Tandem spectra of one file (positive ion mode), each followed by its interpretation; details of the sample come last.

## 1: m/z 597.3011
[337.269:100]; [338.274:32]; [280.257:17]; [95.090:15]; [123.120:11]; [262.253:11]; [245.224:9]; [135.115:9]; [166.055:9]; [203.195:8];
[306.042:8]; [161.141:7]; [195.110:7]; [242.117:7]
Ion formula probably C27H50O12P+. tR 369 s.

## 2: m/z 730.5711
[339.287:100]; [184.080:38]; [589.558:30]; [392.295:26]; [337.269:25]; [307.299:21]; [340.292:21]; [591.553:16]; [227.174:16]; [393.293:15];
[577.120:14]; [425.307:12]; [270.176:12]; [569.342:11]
Ion formula probably C41H81NO7P+. Estimated probability 0.65. tR 387 s.
Peak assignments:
  307.299 C21H39O+
  339.287 C21H39O3+
  589.558 C39H73O3+

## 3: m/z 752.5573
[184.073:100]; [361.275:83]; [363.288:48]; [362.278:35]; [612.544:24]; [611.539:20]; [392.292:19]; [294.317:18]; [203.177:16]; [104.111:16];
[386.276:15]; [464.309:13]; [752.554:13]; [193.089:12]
Ion formula probably C43H79NO7P+. Class: Glycerophospholipids. Estimated probability 0.82. tR 421 s.
Peak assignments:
  203.177 C15H23+
  294.317 C20H40N+
  361.275 C23H37O3+
  363.288 C23H39O3+
  464.309 C23H47NO6P+
  611.539 C41H71O3+
  612.544 C37H75NO3P+
  752.554 C43H79NO7P+ precursor

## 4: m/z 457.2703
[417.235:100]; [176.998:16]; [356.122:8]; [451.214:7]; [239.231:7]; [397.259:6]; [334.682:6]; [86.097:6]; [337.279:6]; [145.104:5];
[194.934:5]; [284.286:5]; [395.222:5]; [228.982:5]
Ion formula probably C22H43NaO6P+. This ion alone may not settle the call. Estimated probability 0.60. tR 415 s.
Peak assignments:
  417.235 C19H39NaO6P+ (loss of C3H4)

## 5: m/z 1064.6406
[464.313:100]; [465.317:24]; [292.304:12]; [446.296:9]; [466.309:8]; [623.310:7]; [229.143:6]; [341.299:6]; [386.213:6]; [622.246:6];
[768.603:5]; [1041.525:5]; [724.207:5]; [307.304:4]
Ion formula probably C52H101KNO14P2+. This ion alone may not settle the call. Estimated probability 0.66. tR 429 s.
Peak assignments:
  229.143 C12H21O4+

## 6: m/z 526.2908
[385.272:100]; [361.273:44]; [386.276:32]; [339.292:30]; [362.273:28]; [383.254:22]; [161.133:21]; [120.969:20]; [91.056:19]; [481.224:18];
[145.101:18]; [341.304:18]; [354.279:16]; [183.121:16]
Ion formula probably C27H45NO7P+. Estimated probability 0.83. tR 386 s.
Peak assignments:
  120.969 C2H2O4P+
  145.101 C11H13+
  161.133 C12H17+
  341.304 C21H41O3+
  361.273 C23H37O3+
  385.272 C25H37O3+

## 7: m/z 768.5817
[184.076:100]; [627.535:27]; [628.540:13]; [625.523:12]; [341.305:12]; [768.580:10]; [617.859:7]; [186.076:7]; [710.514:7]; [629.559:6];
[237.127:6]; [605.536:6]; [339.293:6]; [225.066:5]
Ion formula probably C44H83NO7P+. A better scan would help confirm this. Estimated probability 0.72. tR 381 s.
Peak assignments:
  186.076 C8H12NO4+
  225.066 C11H14O3P+
  237.127 C17H17O+
  341.305 C21H41O3+
  625.523 C41H69O4+
  627.535 C41H71O4+
  629.559 C38H78O4P+
  710.514 C40H73NO7P+ (loss of C4H10)
  768.580 C44H83NO7P+ precursor

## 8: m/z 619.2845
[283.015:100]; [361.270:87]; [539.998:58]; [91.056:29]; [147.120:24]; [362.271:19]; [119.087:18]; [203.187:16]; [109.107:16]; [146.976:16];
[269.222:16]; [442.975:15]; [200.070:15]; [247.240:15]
Ion formula probably C27H49NaO12P+. This ion alone may not settle the call. tR 370 s.

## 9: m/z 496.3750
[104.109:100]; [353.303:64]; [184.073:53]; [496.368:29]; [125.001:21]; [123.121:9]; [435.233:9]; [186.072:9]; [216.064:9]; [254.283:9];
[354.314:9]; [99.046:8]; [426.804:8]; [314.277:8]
Ion formula C25H55NO6P+; adduct and structure open. A better scan would help confirm this. Estimated probability 0.92. tR 426 s.
Peak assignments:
  254.283 C17H36N+
  353.303 C22H41O3+

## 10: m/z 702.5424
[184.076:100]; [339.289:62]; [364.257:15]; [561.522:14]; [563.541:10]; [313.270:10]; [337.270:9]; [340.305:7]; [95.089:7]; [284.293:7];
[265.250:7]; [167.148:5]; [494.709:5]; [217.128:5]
Ion formula probably C39H77NO7P+. Class: Glycerophospholipids. Estimated probability 0.82. tR 410 s.
Peak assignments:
  265.250 C18H33O+
  284.293 C18H38NO+
  313.270 C19H37O3+
  337.270 C21H37O3+
  339.289 C21H39O3+
  364.257 C18H39NO4P+
  561.522 C37H69O3+
  563.541 C37H71O3+

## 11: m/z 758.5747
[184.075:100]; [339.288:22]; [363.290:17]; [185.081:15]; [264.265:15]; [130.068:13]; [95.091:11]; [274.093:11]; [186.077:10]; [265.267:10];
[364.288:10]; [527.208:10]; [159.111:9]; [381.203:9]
Likely formula C42H80NO8P ([M+H]+, ion C42H81NO8P+). A better scan would help confirm this. Estimated probability 0.87. tR 392 s.
Peak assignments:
  339.288 C21H39O3+
  363.290 C23H39O3+

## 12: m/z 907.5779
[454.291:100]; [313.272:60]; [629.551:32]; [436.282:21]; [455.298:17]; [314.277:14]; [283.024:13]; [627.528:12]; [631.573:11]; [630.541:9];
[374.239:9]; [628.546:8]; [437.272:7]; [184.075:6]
Ion formula probably C42H89N2O14P2+. A better scan would help confirm this. Estimated probability 0.80. tR 401 s.
Peak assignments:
  313.272 C19H37O3+

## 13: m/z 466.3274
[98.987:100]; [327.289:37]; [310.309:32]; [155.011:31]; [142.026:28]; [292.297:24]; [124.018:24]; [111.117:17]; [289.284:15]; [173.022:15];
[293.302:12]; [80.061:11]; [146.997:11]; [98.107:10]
Ion formula probably C23H49NO6P+. Estimated probability 0.58. tR 419 s.
Peak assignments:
  111.117 C8H15+
  142.026 C2H9NO4P+
  292.297 C20H38N+
  310.309 C20H40NO+
  327.289 C20H39O3+

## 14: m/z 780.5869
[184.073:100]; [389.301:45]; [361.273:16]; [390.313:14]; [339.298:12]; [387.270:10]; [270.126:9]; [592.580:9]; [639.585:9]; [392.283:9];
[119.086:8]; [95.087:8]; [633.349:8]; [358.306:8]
Ion formula probably C45H83NO7P+. Estimated probability 0.75. tR 394 s.
Peak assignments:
  119.086 C9H11+
  361.273 C23H37O3+
  389.301 C25H41O3+
  592.580 C42H74N+

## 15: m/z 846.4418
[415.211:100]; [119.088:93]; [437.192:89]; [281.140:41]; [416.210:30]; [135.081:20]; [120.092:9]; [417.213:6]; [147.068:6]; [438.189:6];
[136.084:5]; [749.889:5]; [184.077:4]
Ion formula probably C48H64NO12+. This ion alone may not settle the call. Estimated probability 0.63. tR 366 s.
Peak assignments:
  135.081 C9H11O+
  415.211 C24H31O6+
  416.210 C16H34NO11+
  438.189 C25H28NO6+

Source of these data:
Sample origin: Homo sapiens
Instrument: maXis
Sample metadata: material: sputum; method: Bruker maXis Impact II, C18 reversed-phase LC-MS/MS; extract: ethyl acetate and methanol; clinical group: cystic fibrosis
Project: Longitudinal CF Sputum Samples
Keywords: Cystic Fibrosis
Accession: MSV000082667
